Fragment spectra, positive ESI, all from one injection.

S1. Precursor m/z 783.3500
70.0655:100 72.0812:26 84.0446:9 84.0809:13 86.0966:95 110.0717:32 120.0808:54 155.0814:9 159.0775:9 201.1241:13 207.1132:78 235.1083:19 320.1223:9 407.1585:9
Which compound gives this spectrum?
By mass alone: 155.0814 C7H11N2O2+, 120.0808 C8H10N+, 110.0717 C5H8N3+, 86.0966 C5H12N+, 84.0809 C5H10N+, 84.0446 C4H6NO+, 72.0812 C4H10N+, 70.0655 C4H8N+. Possible markers: 120.0808 (phenylalanine immonium), 110.0717 (histidine immonium), 86.0966 (leucine or isoleucine immonium). No confident formula. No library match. It comes off at 2.8 min.

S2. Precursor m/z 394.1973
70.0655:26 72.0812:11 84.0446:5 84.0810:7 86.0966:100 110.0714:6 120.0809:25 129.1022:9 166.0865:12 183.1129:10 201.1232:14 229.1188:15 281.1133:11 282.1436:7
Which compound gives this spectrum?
C19H28N3O6+; most likely C19H27N3O6 as [M+H]+. No structure assigned. It comes off at 2.8 min.
Candidates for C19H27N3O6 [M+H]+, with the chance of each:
- 20% Ile-Asp-Phe, CCC(C)C(N)C(=O)NC(CC(=O)O)C(=O)NC(Cc1ccccc1)C(=O)O
- 11% Leu-Asp-Phe, CC(C)CC(N)C(=O)NC(CC(=O)O)C(=O)NC(Cc1ccccc1)C(=O)O
- 69% other
Assigned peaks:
- 70.0655 C4H8N+
- 72.0812 C4H10N+
- 84.0446 C4H6NO+
- 84.0810 C5H10N+
- 86.0966 C5H12N+
- 110.0714 C5H8N3+
- 120.0809 C8H10N+
- 166.0865 C9H12NO2+
- 183.1129 C9H15N2O2+
- 201.1232 C9H17N2O3+
- 229.1188 C10H17N2O4+
- 281.1133 C13H17N2O5+

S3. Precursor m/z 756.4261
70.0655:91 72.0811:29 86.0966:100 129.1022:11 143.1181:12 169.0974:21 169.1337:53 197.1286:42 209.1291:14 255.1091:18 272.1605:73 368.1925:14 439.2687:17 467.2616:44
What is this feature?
By mass alone: 169.1337 C9H17N2O+, 169.0974 C8H13N2O2+, 143.1181 C7H15N2O+, 86.0966 C5H12N+, 72.0811 C4H10N+, 70.0655 C4H8N+. Possible markers: 86.0966 (leucine or isoleucine immonium), 70.0655 (proline immonium). No confident formula. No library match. It comes off at 2.8 min.

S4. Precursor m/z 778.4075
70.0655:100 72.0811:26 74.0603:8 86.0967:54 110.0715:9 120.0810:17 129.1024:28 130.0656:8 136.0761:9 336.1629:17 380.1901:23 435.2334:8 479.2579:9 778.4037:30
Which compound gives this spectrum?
By mass alone: 136.0761 C8H10NO+, 130.0656 C9H8N+, 120.0810 C8H10N+, 110.0715 C5H8N3+, 86.0967 C5H12N+, 74.0603 C3H8NO+, 72.0811 C4H10N+, 70.0655 C4H8N+. Possible markers: 120.0810 (phenylalanine immonium), 86.0967 (leucine or isoleucine immonium), 70.0655 (proline immonium). No confident formula. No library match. It comes off at 2.8 min.

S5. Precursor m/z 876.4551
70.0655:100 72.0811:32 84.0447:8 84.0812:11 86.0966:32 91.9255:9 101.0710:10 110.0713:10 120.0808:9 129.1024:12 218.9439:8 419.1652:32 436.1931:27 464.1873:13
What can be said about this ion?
C37H63N11NaO12+; most likely C37H63N11O12 as [M+Na]+. No structure assigned. This ion alone may not settle the call. It comes off at 2.8 min.
Assigned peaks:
- 70.0655 C4H8N+
- 72.0811 C4H10N+
- 84.0447 C4H6NO+
- 84.0812 C5H10N+
- 86.0966 C5H12N+
- 101.0710 C4H9N2O+
- 110.0713 C5H8N3+
- 120.0808 C8H10N+

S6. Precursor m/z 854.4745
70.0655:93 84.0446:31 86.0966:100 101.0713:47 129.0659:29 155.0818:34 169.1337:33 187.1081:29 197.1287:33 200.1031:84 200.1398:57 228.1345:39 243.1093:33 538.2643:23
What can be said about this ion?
C37H64N11O12+; most likely C37H63N11O12 as [M+H]+. No structure assigned. It comes off at 2.8 min.
Assigned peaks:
- 70.0655 C4H8N+
- 84.0446 C4H6NO+
- 86.0966 C5H12N+
- 101.0713 C4H9N2O+
- 129.0659 C5H9N2O2+
- 155.0818 C7H11N2O2+
- 169.1337 C9H17N2O+
- 187.1081 C8H15N2O3+
- 197.1287 C10H17N2O2+
- 200.1031 C8H14N3O3+
- 200.1398 C9H18N3O2+
- 228.1345 C10H18N3O3+
- 243.1093 C9H15N4O4+

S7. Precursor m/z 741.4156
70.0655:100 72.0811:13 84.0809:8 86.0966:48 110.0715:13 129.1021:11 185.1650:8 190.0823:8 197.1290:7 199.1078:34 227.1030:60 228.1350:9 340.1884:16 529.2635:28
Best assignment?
C33H57N8O11+; most likely C33H56N8O11 as [M+H]+. No structure assigned. It comes off at 2.8 min.
Assigned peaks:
- 70.0655 C4H8N+
- 72.0811 C4H10N+
- 84.0809 C5H10N+
- 86.0966 C5H12N+
- 110.0715 C5H8N3+
- 185.1650 C10H21N2O+
- 190.0823 C6H12N3O4+
- 197.1290 C10H17N2O2+
- 199.1078 C9H15N2O3+
- 227.1030 C10H15N2O4+
- 228.1350 C10H18N3O3+

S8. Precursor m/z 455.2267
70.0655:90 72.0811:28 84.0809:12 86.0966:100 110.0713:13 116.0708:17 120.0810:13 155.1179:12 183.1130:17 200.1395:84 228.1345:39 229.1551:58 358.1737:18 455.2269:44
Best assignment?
C22H32N4NaO5+; most likely C22H32N4O5 as [M+Na]+. No structure assigned. This ion alone may not settle the call. It comes off at 2.8 min.
Assigned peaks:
- 70.0655 C4H8N+
- 72.0811 C4H10N+
- 84.0809 C5H10N+
- 86.0966 C5H12N+
- 110.0713 C5H8N3+
- 116.0708 C5H10NO2+
- 120.0810 C8H10N+
- 155.1179 C8H15N2O+
- 183.1130 C9H15N2O2+
- 200.1395 C9H18N3O2+
- 228.1345 C10H18N3O3+
- 229.1551 C11H21N2O3+
- 358.1737 C17H25N3NaO4+
- 455.2269 precursor

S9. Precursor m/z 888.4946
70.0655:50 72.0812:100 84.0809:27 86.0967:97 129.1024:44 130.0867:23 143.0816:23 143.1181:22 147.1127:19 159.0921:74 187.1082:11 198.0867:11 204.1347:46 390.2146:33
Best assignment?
Tentative composition C41H66N11O11+. It comes off at 2.8 min.
Assigned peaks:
- 70.0655 C4H8N+
- 72.0812 C4H10N+
- 84.0809 C5H10N+
- 86.0967 C5H12N+
- 130.0867 C6H12NO2+
- 143.0816 C6H11N2O2+
- 143.1181 C7H15N2O+
- 147.1127 C6H15N2O2+
- 159.0921 C10H11N2+
- 187.1082 C8H15N2O3+
- 198.0867 C8H12N3O3+
- 204.1347 C8H18N3O3+

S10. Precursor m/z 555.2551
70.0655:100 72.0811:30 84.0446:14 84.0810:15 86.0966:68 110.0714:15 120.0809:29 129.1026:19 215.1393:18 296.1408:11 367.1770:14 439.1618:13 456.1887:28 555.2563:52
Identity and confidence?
By mass alone: 120.0809 C8H10N+, 110.0714 C5H8N3+, 86.0966 C5H12N+, 84.0810 C5H10N+, 84.0446 C4H6NO+, 72.0811 C4H10N+, 70.0655 C4H8N+. Possible markers: 120.0809 (phenylalanine immonium), 86.0966 (leucine or isoleucine immonium), 70.0655 (proline immonium). Tentative formulas, best first: C26H39N2O11+ (95% of fragment height). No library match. It comes off at 2.8 min.

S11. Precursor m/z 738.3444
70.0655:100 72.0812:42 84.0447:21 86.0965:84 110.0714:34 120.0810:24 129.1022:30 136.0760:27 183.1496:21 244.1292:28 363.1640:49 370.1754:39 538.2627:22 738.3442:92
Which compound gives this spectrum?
Tentative composition C34H49N7NaO10+. This ion alone may not settle the call. It comes off at 2.8 min.
Assigned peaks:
- 70.0655 C4H8N+
- 72.0812 C4H10N+
- 84.0447 C4H6NO+
- 86.0965 C5H12N+
- 110.0714 C5H8N3+
- 120.0810 C8H10N+
- 136.0760 C8H10NO+
- 183.1496 C10H19N2O+
- 738.3442 precursor

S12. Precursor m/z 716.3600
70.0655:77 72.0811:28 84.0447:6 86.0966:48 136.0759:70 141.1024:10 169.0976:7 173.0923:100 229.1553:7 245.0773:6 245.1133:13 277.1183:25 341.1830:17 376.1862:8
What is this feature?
By mass alone: 173.0923 C7H13N2O3+, 169.0976 C8H13N2O2+, 141.1024 C7H13N2O+, 136.0759 C8H10NO+, 86.0966 C5H12N+, 84.0447 C4H6NO+, 72.0811 C4H10N+, 70.0655 C4H8N+. Possible markers: 136.0759 (tyrosine immonium), 86.0966 (leucine or isoleucine immonium), 70.0655 (proline immonium). Tentative formulas, best first: C33H54N3O14+ (100% of fragment height). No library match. It comes off at 2.8 min.

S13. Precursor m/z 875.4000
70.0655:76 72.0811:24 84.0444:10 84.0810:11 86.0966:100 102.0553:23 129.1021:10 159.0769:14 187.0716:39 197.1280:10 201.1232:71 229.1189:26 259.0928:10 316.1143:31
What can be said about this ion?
Tentative composition C37H60KN10O12+. This ion alone may not settle the call. It comes off at 2.9 min.
Assigned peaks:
- 70.0655 C4H8N+
- 72.0811 C4H10N+
- 84.0444 C4H6NO+
- 84.0810 C5H10N+
- 86.0966 C5H12N+
- 102.0553 C4H8NO2+
- 159.0769 C6H11N2O3+
- 197.1280 C10H17N2O2+
- 229.1189 C10H17N2O4+

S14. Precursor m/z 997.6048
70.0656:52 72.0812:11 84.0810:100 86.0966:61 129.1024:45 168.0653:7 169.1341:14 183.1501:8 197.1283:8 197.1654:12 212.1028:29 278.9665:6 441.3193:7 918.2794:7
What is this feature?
Tentative composition C45H81N12O13+. It comes off at 2.9 min.
Assigned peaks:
- 70.0656 C4H8N+
- 72.0812 C4H10N+
- 84.0810 C5H10N+
- 86.0966 C5H12N+
- 168.0653 C8H10NO3+
- 169.1341 C9H17N2O+
- 183.1501 C10H19N2O+
- 197.1283 C10H17N2O2+
- 197.1654 C11H21N2O+
- 212.1028 C9H14N3O3+

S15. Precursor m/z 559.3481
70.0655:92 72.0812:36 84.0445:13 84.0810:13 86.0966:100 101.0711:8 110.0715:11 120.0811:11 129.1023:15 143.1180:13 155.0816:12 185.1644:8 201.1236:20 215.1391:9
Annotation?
By mass alone: 155.0816 C7H11N2O2+, 143.1180 C7H15N2O+, 120.0811 C8H10N+, 110.0715 C5H8N3+, 101.0711 C4H9N2O+, 86.0966 C5H12N+, 84.0810 C5H10N+, 84.0445 C4H6NO+, 72.0812 C4H10N+, 70.0655 C4H8N+. Possible markers: 86.0966 (leucine or isoleucine immonium), 70.0655 (proline immonium). No confident formula. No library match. It comes off at 2.9 min.

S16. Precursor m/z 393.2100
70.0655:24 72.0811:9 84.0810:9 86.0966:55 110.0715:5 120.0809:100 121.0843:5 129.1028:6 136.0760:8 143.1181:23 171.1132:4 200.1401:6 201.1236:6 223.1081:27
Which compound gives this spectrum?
By mass alone: 143.1181 C7H15N2O+, 136.0760 C8H10NO+, 120.0809 C8H10N+, 110.0715 C5H8N3+, 86.0966 C5H12N+, 84.0810 C5H10N+, 72.0811 C4H10N+, 70.0655 C4H8N+. Possible markers: 120.0809 (phenylalanine immonium), 86.0966 (leucine or isoleucine immonium), 70.0655 (proline immonium). Tentative formulas, best first: C14H29N6O7+ (97% of fragment height). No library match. It comes off at 2.9 min.

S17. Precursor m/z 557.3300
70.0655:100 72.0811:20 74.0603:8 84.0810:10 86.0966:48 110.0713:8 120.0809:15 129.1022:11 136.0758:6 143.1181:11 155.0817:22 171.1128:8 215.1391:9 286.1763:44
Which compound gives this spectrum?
Tentative composition C25H45N6O8+. A better scan would help confirm this. It comes off at 2.9 min.
Assigned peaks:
- 70.0655 C4H8N+
- 72.0811 C4H10N+
- 74.0603 C3H8NO+
- 84.0810 C5H10N+
- 86.0966 C5H12N+
- 110.0713 C5H8N3+
- 120.0809 C8H10N+
- 136.0758 C8H10NO+
- 143.1181 C7H15N2O+
- 155.0817 C7H11N2O2+
- 171.1128 C8H15N2O2+
- 215.1391 C10H19N2O3+
- 286.1763 C13H24N3O4+

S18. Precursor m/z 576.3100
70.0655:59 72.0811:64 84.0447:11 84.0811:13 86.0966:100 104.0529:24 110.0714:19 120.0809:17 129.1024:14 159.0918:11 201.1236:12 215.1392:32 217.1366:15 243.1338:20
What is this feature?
By mass alone: 159.0918 C10H11N2+, 120.0809 C8H10N+, 110.0714 C5H8N3+, 86.0966 C5H12N+, 84.0811 C5H10N+, 84.0447 C4H6NO+, 72.0811 C4H10N+, 70.0655 C4H8N+. Possible markers: 120.0809 (phenylalanine immonium), 110.0714 (histidine immonium), 86.0966 (leucine or isoleucine immonium). Tentative formulas, best first: C30H46N3O6S+ (100% of fragment height). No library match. It comes off at 2.9 min.

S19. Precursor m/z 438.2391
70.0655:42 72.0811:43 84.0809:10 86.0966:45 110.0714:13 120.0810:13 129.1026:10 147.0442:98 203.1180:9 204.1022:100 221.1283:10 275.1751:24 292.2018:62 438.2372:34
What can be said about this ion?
Tentatively Dicoumaroyl Spermidine, O=C(C=Cc1ccc(O)cc1)NCCCCNCCCNC(=O)C=Cc1ccc(O)cc1 (C25H31N3O4, [M+H]+). It comes off at 2.9 min.
Candidates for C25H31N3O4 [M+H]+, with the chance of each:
- 51% Dicoumaroyl Spermidine, O=C(C=Cc1ccc(O)cc1)NCCCCNCCCNC(=O)C=Cc1ccc(O)cc1
- 9% O=C1CC(c2ccc(O)cc2)NCCCN(C(=O)C=Cc2ccc(O)cc2)CCCCN1
- 3% O=C1CC(c2ccc(O)cc2)NCCCCN(C(=O)C=Cc2ccc(O)cc2)CCCN1 (in silico)
- 37% other
Assigned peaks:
- 70.0655 C4H8N+
- 72.0811 C4H10N+
- 84.0809 C5H10N+
- 86.0966 C5H12N+
- 110.0714 C5H8N3+
- 120.0810 C8H10N+
- 147.0442 C9H7O2+
- 203.1180 C12H15N2O+
- 204.1022 C12H14NO2+
- 221.1283 C12H17N2O2+
- 275.1751 C16H23N2O2+
- 292.2018 C16H26N3O2+
- 438.2372 precursor

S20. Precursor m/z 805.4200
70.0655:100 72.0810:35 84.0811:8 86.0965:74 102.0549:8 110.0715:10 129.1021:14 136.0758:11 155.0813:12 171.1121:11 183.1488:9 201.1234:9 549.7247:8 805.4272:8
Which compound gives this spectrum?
By mass alone: 136.0758 C8H10NO+, 110.0715 C5H8N3+, 102.0549 C4H8NO2+, 86.0965 C5H12N+, 84.0811 C5H10N+, 72.0810 C4H10N+, 70.0655 C4H8N+. Possible markers: 86.0965 (leucine or isoleucine immonium), 70.0655 (proline immonium). No confident formula. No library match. It comes off at 2.9 min.

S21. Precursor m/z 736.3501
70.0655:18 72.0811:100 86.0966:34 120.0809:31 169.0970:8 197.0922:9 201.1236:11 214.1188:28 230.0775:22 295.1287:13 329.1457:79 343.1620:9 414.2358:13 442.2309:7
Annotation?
C33H50N7O12+; most likely C33H49N7O12 as [M+H]+. No structure assigned. It comes off at 2.9 min.
Candidates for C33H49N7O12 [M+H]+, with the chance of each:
- 10% CCC(C)C(NC(=O)C(CC(=O)O)NC(=O)C(CC(N)=O)NC(=O)C(N)C(C)C)C(=O)NC(Cc1ccccc1)C(=O)NC(CCC(=O)O)C(=O)O (in silico)
- 90% other
Assigned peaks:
- 70.0655 C4H8N+
- 72.0811 C4H10N+
- 86.0966 C5H12N+
- 120.0809 C8H10N+
- 169.0970 C8H13N2O2+
- 197.0922 C9H13N2O3+
- 201.1236 C9H17N2O3+
- 214.1188 C9H16N3O3+
- 230.0775 C8H12N3O5+
- 295.1287 C14H19N2O5+
- 343.1620 C14H23N4O6+
- 414.2358 C18H32N5O6+
- 442.2309 C19H32N5O7+

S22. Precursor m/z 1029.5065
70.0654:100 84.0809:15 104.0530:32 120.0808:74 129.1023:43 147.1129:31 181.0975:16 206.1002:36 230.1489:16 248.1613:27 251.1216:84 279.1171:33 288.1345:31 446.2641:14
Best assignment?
Tentative composition C48H73N10O13S+. It comes off at 2.9 min.
Candidates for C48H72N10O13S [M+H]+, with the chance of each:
- 12% CSCCC(N)C(=O)NC(Cc1ccccc1)C(=O)NC(C)C(=O)NC(CO)C(=O)NC(Cc1ccccc1)C(=O)N1CCCC1C(=O)NC(C(=O)NC(C(=O)NC(CCCCN)C(=O)O)C(C)O)C(C)O (in silico)
- 88% other
Assigned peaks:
- 70.0654 C4H8N+
- 84.0809 C5H10N+
- 104.0530 C4H10NS+
- 120.0808 C8H10N+
- 147.1129 C6H15N2O2+

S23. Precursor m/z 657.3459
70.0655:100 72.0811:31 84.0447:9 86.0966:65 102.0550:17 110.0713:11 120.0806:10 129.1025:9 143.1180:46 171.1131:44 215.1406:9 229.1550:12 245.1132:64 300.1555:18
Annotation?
Tentative composition C29H49N6O11+. It comes off at 3.0 min.
Assigned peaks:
- 70.0655 C4H8N+
- 72.0811 C4H10N+
- 84.0447 C4H6NO+
- 86.0966 C5H12N+
- 102.0550 C4H8NO2+
- 110.0713 C5H8N3+
- 120.0806 C8H10N+
- 143.1180 C7H15N2O+
- 171.1131 C8H15N2O2+
- 229.1550 C11H21N2O3+
- 245.1132 C10H17N2O5+
- 300.1555 C13H22N3O5+

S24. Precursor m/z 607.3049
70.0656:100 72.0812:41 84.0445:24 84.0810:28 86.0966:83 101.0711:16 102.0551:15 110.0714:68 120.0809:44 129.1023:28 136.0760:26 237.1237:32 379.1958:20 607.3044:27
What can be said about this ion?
Tentative composition C26H44N6NaO9+. This ion alone may not settle the call. It comes off at 3.0 min.
Assigned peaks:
- 70.0656 C4H8N+
- 72.0812 C4H10N+
- 84.0445 C4H6NO+
- 84.0810 C5H10N+
- 86.0966 C5H12N+
- 101.0711 C4H9N2O+
- 102.0551 C4H8NO2+
- 110.0714 C5H8N3+
- 120.0809 C8H10N+
- 136.0760 C8H10NO+
- 237.1237 C12H17N2O3+
- 607.3044 precursor

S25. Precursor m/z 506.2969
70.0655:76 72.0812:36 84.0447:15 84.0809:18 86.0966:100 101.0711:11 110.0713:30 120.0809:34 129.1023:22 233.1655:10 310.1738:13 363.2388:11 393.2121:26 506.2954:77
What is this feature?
By mass alone: 120.0809 C8H10N+, 110.0713 C5H8N3+, 101.0711 C4H9N2O+, 86.0966 C5H12N+, 84.0809 C5H10N+, 84.0447 C4H6NO+, 72.0812 C4H10N+, 70.0655 C4H8N+. Possible markers: 120.0809 (phenylalanine immonium), 110.0713 (histidine immonium), 86.0966 (leucine or isoleucine immonium). Tentative formulas, best first: C25H40N5O6+ (94% of fragment height). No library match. It comes off at 3.0 min.

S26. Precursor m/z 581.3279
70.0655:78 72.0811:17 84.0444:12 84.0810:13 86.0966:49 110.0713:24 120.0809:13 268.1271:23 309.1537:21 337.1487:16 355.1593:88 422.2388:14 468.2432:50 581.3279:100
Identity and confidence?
Tentative composition C27H45N6O8+. This ion alone may not settle the call. It comes off at 3.0 min.
Assigned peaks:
- 70.0655 C4H8N+
- 72.0811 C4H10N+
- 84.0444 C4H6NO+
- 84.0810 C5H10N+
- 86.0966 C5H12N+
- 110.0713 C5H8N3+
- 120.0809 C8H10N+
- 422.2388 C20H32N5O5+
- 581.3279 precursor

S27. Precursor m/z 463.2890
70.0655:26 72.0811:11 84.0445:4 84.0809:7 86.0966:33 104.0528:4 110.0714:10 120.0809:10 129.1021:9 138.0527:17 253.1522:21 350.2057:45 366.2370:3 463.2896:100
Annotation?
C22H40N4NaO5+; most likely C22H40N4O5 as [M+Na]+. No structure assigned. It comes off at 3.0 min.
Assigned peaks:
- 70.0655 C4H8N+
- 72.0811 C4H10N+
- 84.0445 C4H6NO+
- 84.0809 C5H10N+
- 86.0966 C5H12N+
- 110.0714 C5H8N3+
- 120.0809 C8H10N+
- 138.0527 C5H9NNaO2+
- 253.1522 C11H22N2NaO3+
- 350.2057 C16H29N3NaO4+
- 366.2370 C17H33N3NaO4+
- 463.2896 precursor

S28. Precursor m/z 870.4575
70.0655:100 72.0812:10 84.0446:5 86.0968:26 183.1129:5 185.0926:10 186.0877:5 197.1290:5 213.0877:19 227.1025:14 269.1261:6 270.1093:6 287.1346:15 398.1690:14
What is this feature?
C38H64N9O14+; most likely C38H63N9O14 as [M+H]+. No structure assigned. Class: Polypeptides. It comes off at 3.0 min.
Assigned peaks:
- 70.0655 C4H8N+
- 72.0812 C4H10N+
- 84.0446 C4H6NO+
- 86.0968 C5H12N+
- 183.1129 C9H15N2O2+
- 185.0926 C8H13N2O3+
- 186.0877 C7H12N3O3+
- 197.1290 C10H17N2O2+
- 227.1025 C10H15N2O4+
- 269.1261 C12H13N8+

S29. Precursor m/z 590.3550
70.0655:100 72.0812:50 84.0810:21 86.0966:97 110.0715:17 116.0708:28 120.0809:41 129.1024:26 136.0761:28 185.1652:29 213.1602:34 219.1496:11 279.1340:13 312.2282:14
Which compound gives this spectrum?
Tentatively CC(C)CC(N)C(=O)NC(C(=O)NC(C(=O)NC(Cc1ccc(O)cc1)C(=O)N1CCCC1C(=O)O)C(C)C)C(C)C or a related isomer (C30H47N5O7, [M+H]+). It comes off at 3.0 min.
Candidates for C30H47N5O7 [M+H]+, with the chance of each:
- 40% CC(C)CC(N)C(=O)NC(C(=O)NC(C(=O)NC(Cc1ccc(O)cc1)C(=O)N1CCCC1C(=O)O)C(C)C)C(C)C
- 3% CC(C)CC(NC(=O)C(N)C(C)C)C(=O)NC(C(=O)NC(Cc1ccc(O)cc1)C(=O)N1CCCC1C(=O)O)C(C)C (in silico)
- 57% other
Assigned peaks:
- 70.0655 C4H8N+
- 72.0812 C4H10N+
- 84.0810 C5H10N+
- 86.0966 C5H12N+
- 110.0715 C5H8N3+
- 116.0708 C5H10NO2+
- 120.0809 C8H10N+
- 136.0761 C8H10NO+
- 185.1652 C10H21N2O+
- 213.1602 C11H21N2O2+
- 219.1496 C13H19N2O+
- 279.1340 C14H19N2O4+
- 312.2282 C16H30N3O3+

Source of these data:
Organism: Mus musculus
MS platform: Q Exactive
Sample: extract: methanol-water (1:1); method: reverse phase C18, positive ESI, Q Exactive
Dataset: ABX 3D Mouse Plates 1-16
Tags: 3DMouse
MassIVE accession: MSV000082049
